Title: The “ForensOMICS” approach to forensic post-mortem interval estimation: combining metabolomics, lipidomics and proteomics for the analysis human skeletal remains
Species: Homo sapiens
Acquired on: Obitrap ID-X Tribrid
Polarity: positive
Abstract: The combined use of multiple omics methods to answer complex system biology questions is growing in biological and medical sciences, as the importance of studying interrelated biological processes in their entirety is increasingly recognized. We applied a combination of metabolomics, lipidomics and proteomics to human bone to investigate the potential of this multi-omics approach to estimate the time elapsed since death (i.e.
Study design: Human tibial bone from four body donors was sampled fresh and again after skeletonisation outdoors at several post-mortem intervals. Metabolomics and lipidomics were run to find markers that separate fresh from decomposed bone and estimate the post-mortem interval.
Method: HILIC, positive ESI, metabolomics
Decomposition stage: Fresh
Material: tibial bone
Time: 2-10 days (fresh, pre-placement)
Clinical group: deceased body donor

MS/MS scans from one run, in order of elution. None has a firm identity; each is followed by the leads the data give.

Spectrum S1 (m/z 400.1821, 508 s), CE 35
70.0648 100.0 (C4H8N+);
88.9631 15.9;
89.1096 14.6;
127.8279 16.7;
134.9573 15.6;
197.0915 13.7 (C9H13N2O3+);
209.0727 14.6;
230.9571 13.4;
244.1275 23.0 (C10H18N3O4+);
254.1123 35.8 (C11H16N3O4+);
311.2923 14.9;
311.7697 13.9;
313.8904 13.7;
327.9127 15.6
Result: C16H26N5O7+; most likely C16H25N5O7 as [M+H]+. No structure assigned. This scan alone may not settle the call.

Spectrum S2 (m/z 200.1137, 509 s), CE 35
57.0695 100.0 (C4H9+);
70.0648 75.2 (C4H8N+);
71.0851 44.1;
74.0961 16.3 (C4H12N+);
85.1008 16.6;
98.0598 34.5 (C5H8NO+);
99.0183 20.8 (C3H3N2O2+);
113.0706 19.3 (C5H9N2O+ loss of C2H5N3O);
123.1190 15.7;
129.8335 14.5;
141.0652 95.1 (C6H9N2O2+ loss of CH5N3);
151.1175 14.1;
183.0868 46.9 (C7H11N4O2+ loss of NH3);
200.1134 52.2 (C7H14N5O2+ (precursor))
Result: C7H14N5O2+; most likely C7H13N5O2 as [M+H]+. No structure assigned. The spectrum may be mixed.
Ranked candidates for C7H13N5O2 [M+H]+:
  2-[3-(2,5-dioxoimidazolidin-4-yl)propyl]guanidine, NC(N)=NCCCC1NC(=O)NC1=O: 30%
  other: 70%

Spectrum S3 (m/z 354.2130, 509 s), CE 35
70.0647 74.9 (C4H8N+);
103.0749 56.0 (C5H11O2+);
110.1000 44.1;
127.0864 91.5 (C6H11N2O+);
129.1018 100.0 (C6H13N2O+);
146.9711 42.1;
155.0807 76.6 (C7H11N2O2+);
205.8657 41.5;
226.1170 50.4 (C10H16N3O3+)
Result: C16H28N5O4+; most likely C16H27N5O4 as [M+H]+. No structure assigned. This scan alone may not settle the call.
Ranked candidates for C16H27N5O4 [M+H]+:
  CC(NC(=O)C1CCCN1C(=O)CN)C(=O)NCC(=O)N1CCCC1 (in silico): 8%
  CNC(=O)C1CCCN1C(=O)C(C)NC(=O)C1CCCN1C(=O)CN (in silico): 3%
  other: 89%
